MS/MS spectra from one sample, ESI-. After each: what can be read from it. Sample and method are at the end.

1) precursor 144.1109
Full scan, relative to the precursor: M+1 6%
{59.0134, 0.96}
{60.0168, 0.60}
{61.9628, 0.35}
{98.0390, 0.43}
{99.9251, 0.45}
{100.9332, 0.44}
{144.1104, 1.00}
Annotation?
Best ion formula, uncertain: C8H15O2-. The selected precursor is its M+1 isotope peak. tR 138 s. Collision energy 35.

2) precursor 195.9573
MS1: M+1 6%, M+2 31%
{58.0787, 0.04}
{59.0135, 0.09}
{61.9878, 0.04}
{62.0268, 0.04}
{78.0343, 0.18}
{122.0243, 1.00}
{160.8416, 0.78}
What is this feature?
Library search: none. No formula scored well. tR 139 s. Collision energy 35.

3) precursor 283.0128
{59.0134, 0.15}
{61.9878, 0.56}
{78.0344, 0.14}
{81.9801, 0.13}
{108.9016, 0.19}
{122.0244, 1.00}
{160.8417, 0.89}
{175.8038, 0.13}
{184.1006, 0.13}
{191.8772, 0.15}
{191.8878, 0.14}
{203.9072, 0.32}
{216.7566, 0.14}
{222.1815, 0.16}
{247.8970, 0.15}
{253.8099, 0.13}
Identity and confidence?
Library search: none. No formula scored well. The spectrum may be mixed. tR 141 s. Collision energy 35.

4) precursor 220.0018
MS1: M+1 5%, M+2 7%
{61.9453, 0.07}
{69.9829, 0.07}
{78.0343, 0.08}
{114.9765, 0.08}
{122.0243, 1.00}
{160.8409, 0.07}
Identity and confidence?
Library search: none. Formula candidates: C6H7NO6P-, score 0.73; C7H7ClNO5-, score 0.27. The first would be C6H8NO6P as [M-H]-. Assuming C6H7NO6P-: fragment formulas: 122.0243 C6H4NO2-, 78.0343 C5H4N-. Neutral losses: H3PO4 to 122.0243. tR 141 s. Collision energy 35.

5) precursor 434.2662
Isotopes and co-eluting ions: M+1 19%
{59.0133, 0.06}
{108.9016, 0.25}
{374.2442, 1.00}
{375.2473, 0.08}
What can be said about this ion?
Ion C23H36N3O5-, likely [M+CH3COO]- of C21H33N3O3; structure open. Likely class: Benzene and substituted derivatives. tR 142 s. Collision energy 35.
Structure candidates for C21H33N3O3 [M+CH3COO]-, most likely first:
  CC(C)(C)C(=O)Nc1cc(NC(=O)C(C)(C)C)cc(NC(=O)C(C)(C)C)c1 (30%)
  N-[3,5-bis(3-methylbutanoylamino)phenyl]-3-methylbutanamide, CC(C)CC(=O)Nc1cc(NC(=O)CC(C)C)cc(NC(=O)CC(C)C)c1 (4%)
  not listed (66%)
Peaks:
  374.2442 C21H32N3O3- (C2H4O2 lost)
  59.0133 C2H3O2-

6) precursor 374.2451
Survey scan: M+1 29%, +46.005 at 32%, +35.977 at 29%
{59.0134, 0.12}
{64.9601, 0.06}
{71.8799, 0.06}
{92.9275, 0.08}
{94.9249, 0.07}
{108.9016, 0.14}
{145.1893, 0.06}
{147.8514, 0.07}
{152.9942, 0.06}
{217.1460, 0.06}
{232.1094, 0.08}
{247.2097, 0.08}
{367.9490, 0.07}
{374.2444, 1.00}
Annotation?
Best ion formula, uncertain: C21H32N3O3-. This ion alone may not settle the call. tR 142 s. Collision energy 35.

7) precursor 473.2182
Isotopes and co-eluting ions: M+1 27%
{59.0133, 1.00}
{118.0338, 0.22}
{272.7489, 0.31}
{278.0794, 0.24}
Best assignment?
Best ion formula, uncertain: C26H33O8-. tR 142 s. Collision energy 35.
Peaks:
  278.0794 C14H14O6-•
  59.0133 C2H3O2-

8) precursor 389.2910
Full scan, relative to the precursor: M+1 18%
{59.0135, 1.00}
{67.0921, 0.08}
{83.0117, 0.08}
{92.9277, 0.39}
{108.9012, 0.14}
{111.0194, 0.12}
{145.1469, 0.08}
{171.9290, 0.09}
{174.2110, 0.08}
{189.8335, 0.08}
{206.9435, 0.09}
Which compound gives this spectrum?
Composition C21H41O6-; not identified further. A better scan would help confirm this. tR 143 s. Collision energy 35.
Peaks:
  59.0135 C2H3O2-

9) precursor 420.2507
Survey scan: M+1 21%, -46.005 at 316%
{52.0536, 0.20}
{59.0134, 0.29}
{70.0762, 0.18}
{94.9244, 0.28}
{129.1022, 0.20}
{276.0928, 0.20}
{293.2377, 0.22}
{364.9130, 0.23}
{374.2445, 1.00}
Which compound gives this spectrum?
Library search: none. Formula candidates: C22H34N3O5-, score 0.49. Neutral losses: CH2O2 to 374.2445. tR 143 s. Collision energy 35.

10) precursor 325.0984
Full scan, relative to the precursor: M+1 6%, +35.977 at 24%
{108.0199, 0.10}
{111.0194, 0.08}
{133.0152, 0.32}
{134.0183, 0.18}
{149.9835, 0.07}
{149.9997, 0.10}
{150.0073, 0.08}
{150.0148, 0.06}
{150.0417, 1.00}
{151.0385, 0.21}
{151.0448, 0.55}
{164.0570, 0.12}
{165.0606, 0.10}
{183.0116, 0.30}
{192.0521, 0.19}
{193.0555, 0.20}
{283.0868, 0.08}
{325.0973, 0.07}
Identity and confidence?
Ion C12H14N5O6-, likely [M-H]- of C12H15N5O6; structure open. Likely class: Purine nucleosides. The selected precursor is its M+1 isotope peak. tR 145 s. Collision energy 35.

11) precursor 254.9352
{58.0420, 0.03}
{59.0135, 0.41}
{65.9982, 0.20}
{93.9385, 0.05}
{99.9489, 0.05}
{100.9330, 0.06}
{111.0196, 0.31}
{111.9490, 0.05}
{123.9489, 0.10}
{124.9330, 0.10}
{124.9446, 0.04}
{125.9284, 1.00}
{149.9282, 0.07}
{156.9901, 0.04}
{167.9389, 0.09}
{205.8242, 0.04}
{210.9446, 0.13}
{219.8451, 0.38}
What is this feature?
Likely inorganic or metal-containing ion. The spectrum may be mixed. tR 146 s. Collision energy 35.

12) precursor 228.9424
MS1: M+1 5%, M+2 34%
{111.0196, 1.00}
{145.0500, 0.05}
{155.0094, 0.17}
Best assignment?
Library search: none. No formula scored well. tR 147 s. Collision energy 35.

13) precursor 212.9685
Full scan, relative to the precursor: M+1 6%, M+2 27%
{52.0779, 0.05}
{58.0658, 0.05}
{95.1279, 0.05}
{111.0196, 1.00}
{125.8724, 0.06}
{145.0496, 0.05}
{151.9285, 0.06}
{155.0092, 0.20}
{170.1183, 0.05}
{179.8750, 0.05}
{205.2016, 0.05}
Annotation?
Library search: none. No formula scored well. tR 148 s. Collision energy 35.

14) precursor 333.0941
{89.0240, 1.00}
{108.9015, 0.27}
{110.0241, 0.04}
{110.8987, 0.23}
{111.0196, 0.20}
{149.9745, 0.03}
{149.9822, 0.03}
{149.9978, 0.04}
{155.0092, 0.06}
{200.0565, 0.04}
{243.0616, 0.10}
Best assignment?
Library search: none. Formula candidates: C12H17N2O9-, score 0.59. The first would be C12H18N2O9 as [M-H]-. Assuming C12H17N2O9-: assigned ions: 243.0616 C9H11N2O6-, 155.0092 C5H3N2O4-, 111.0196 C4H3N2O2-, 89.0240 C3H5O3-. The spectrum may be mixed. tR 155 s. Collision energy 35.

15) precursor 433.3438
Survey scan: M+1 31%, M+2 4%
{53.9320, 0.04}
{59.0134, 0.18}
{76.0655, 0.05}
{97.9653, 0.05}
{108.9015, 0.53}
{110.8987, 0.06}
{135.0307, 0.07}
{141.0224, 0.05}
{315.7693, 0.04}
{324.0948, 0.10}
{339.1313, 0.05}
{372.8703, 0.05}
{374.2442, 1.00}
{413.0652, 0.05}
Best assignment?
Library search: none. No formula scored well. tR 164 s. Collision energy 35.

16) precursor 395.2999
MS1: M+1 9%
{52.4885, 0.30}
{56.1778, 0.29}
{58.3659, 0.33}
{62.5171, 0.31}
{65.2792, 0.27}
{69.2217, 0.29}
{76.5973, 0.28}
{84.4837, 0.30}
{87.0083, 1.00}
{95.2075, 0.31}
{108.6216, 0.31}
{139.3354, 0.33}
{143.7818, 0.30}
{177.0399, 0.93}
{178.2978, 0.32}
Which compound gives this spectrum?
Composition C23H40NO4-; not identified further. The selected precursor is its M+1 isotope peak. tR 176 s. Collision energy 35.

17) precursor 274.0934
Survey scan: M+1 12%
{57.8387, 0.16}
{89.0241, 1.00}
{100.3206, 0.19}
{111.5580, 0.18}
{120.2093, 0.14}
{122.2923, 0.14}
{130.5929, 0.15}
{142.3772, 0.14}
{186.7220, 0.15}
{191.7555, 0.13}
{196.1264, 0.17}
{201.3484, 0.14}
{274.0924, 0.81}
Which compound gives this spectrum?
Composition C11H16NO7-; not identified further. A better scan would help confirm this. tR 177 s. Collision energy 35.

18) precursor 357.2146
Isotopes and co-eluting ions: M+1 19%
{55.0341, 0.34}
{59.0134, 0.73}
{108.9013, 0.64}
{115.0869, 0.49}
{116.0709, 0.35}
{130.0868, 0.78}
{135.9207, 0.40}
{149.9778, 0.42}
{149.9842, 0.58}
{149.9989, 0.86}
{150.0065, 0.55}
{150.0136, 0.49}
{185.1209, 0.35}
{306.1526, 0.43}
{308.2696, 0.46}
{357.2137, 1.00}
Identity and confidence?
Composition C16H29N4O5-; not identified further. A better scan would help confirm this. tR 178 s. Collision energy 35.

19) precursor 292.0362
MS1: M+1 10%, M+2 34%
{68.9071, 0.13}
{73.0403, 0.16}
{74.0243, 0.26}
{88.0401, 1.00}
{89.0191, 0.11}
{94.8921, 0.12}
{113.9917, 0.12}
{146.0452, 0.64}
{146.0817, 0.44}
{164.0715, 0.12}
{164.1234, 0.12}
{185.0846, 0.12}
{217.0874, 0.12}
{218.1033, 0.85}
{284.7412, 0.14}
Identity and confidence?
Best ion formula, uncertain: C7H16ClNO7P-. This ion alone may not settle the call. tR 179 s. Collision energy 35.
Peaks:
  146.0817 C6H12NO3-
  146.0452 C5H8NO4-
  88.0401 C3H6NO2-
  74.0243 C2H4NO2-

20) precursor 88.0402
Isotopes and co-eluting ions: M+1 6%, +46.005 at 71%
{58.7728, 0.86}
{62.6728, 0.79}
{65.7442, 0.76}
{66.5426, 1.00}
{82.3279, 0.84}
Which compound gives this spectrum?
Composition C3H6NO2-; not identified further. Possibly formed in the source. Some main peaks are unassigned, so the spectrum may be mixed. tR 180 s. Collision energy 35.

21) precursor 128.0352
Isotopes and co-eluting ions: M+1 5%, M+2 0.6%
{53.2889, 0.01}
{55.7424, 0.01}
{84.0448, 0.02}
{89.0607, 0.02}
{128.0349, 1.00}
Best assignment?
Composition C5H6NO3-; not identified further. A better scan would help confirm this. tR 181 s. Collision energy 35.

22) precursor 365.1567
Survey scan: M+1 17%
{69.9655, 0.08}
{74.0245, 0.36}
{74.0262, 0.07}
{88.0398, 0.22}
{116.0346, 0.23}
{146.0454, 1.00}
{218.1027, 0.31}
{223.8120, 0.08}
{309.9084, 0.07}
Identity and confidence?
Best ion formula, uncertain: C14H25N2O9-. tR 182 s. Collision energy 35.
Peaks:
  218.1027 C9H16NO5-
  146.0454 C5H8NO4-
  116.0346 C4H6NO3-
  88.0398 C3H6NO2-
  74.0245 C2H4NO2-

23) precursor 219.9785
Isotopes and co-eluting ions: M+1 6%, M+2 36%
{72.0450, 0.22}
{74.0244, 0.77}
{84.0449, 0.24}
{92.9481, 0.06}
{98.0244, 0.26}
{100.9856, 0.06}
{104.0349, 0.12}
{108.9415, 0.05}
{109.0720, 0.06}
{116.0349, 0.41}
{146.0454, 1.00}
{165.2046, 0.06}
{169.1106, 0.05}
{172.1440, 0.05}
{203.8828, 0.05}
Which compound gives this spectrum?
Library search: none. No formula scored well. tR 183 s. Collision energy 35.

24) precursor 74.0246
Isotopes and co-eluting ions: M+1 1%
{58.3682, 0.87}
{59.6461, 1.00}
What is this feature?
Best ion formula, uncertain: C2H4NO2-. Possibly formed in the source. Some main peaks are unassigned, so the spectrum may be mixed. tR 183 s. Collision energy 35.

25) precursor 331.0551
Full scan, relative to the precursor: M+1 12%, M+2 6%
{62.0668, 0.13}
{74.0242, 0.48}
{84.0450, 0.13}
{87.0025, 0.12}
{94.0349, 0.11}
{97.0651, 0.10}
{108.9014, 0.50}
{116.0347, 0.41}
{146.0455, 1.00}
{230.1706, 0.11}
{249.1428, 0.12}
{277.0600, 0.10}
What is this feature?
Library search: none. No formula scored well. tR 183 s. Collision energy 35.

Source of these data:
Sample origin: Vibrio cholerae
Acquired on: Thermo Fusion Orbitrap
Study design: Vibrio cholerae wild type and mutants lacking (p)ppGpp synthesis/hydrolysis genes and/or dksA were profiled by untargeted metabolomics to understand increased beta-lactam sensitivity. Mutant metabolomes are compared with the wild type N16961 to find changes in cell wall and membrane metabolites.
Material: bacterial cells
Method: hilic neg
Genotype: wild type
Strain: N16961 background
Study: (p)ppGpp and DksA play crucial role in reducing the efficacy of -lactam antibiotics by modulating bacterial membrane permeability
